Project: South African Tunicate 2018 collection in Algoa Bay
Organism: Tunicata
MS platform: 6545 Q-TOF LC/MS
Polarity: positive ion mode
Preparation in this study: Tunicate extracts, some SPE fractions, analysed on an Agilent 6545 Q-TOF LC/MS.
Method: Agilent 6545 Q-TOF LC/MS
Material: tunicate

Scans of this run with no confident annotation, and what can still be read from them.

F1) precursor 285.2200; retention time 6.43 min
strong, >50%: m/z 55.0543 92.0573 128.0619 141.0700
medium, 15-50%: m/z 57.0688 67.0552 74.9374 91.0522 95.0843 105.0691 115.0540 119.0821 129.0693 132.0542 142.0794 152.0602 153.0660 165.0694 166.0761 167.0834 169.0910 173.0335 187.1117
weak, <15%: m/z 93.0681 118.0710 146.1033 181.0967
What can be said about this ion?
Tentative composition C20H29O+. Possibly formed in the source.

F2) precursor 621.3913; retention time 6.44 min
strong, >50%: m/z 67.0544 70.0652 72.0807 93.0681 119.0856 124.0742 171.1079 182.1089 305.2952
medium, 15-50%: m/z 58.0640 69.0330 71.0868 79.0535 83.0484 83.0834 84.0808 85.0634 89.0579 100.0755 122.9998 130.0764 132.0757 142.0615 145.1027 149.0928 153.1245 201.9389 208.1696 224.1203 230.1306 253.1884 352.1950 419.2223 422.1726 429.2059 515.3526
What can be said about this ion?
Small ions: 119.0856 C9H11+, 100.0755 C5H10NO+, 84.0808 C5H10N+, 79.0535 C6H7+, 72.0807 C4H10N+, 70.0652 C4H8N+, 67.0544 C5H7+, 58.0640 C3H8N+.

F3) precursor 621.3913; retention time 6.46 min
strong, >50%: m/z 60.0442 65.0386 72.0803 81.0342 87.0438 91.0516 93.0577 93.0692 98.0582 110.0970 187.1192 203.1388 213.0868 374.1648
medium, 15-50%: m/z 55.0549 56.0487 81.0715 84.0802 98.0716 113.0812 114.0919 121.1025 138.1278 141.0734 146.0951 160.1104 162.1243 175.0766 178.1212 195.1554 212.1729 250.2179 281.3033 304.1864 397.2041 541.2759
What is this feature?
Small ions: 146.0951 C10H12N+, 138.1278 C9H16N+, 113.0812 C4H9N4+, 93.0692 C7H9+, 87.0438 C4H7O2+, 84.0802 C5H10N+, 72.0803 C4H10N+, 65.0386 C5H5+, 60.0442 C2H6NO+, 56.0487 C3H6N+, 55.0549 C4H7+.

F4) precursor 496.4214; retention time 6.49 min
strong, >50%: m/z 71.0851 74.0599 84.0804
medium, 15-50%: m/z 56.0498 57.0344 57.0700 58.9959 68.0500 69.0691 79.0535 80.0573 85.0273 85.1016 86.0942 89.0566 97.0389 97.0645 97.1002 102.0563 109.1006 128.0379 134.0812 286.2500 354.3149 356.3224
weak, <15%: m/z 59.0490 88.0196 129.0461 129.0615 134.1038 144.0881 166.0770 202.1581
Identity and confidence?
Tentative composition C26H58NO7+. This scan alone may not settle the call.
Peak assignments: 57.0700 = C4H9+ | 59.0490 = C3H7O+ | 69.0691 = C5H9+ | 71.0851 = C5H11+ | 79.0535 = C6H7+ | 85.0273 = C4H5O2+ | 85.1016 = C6H13+ | 97.0645 = C6H9O+ | 97.1002 = C7H13+ | 109.1006 = C8H13+ | 202.1581 = C14H20N+

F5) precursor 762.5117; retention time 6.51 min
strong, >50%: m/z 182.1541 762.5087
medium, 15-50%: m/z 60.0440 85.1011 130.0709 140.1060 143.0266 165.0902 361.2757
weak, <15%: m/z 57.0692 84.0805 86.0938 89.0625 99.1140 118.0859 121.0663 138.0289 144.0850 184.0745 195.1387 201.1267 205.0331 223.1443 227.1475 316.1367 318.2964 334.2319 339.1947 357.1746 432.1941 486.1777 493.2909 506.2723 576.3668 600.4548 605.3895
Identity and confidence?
Mass differences fit C6H10O5 to 600.4548. Small ions: 138.0289 C5H4N3O2+, 118.0859 C5H12NO2+, 85.1011 C6H13+, 84.0805 C5H10N+, 60.0440 C2H6NO+, 57.0692 C4H9+.

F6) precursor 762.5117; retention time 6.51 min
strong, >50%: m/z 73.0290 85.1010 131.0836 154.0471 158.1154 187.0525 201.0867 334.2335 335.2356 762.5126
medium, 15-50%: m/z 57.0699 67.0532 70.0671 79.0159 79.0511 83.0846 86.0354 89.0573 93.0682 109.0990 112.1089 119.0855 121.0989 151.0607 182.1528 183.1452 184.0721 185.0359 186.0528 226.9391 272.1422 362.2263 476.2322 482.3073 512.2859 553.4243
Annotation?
Small ions: 119.0855 C9H11+, 85.1010 C6H13+, 83.0846 C6H11+, 73.0290 C3H5O2+, 67.0532 C5H7+, 57.0699 C4H9+.

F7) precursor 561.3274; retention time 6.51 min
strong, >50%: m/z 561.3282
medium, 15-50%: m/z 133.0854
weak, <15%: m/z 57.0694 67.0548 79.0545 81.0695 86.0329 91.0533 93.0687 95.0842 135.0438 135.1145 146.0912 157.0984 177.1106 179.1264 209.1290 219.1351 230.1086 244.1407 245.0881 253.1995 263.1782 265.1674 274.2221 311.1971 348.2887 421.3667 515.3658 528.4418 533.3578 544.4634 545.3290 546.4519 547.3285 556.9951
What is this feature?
Tentative composition C28H49O11+. This spectrum alone may not be enough to confirm it.

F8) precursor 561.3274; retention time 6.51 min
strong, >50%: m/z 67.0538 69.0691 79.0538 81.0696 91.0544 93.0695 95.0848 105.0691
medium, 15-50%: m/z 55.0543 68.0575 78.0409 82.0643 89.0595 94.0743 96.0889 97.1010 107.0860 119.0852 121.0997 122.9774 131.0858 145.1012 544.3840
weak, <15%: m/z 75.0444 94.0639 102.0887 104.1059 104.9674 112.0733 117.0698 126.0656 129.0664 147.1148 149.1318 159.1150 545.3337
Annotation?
Small ions: 149.1318 C11H17+, 145.1012 C11H13+, 131.0858 C10H11+, 126.0656 C5H8N3O+, 119.0852 C9H11+, 117.0698 C9H9+, 107.0860 C8H11+, 105.0691 C8H9+, 104.1059 C5H14NO+, 97.1010 C7H13+, 95.0848 C7H11+, 94.0639 C6H8N+, 93.0695 C7H9+, 91.0544 C7H7+, 89.0595 C4H9O2+, 82.0643 C5H8N+, 81.0696 C6H9+, 79.0538 C6H7+, 75.0444 C3H7O2+, 69.0691 C5H9+, 67.0538 C5H7+, 55.0543 C4H7+.
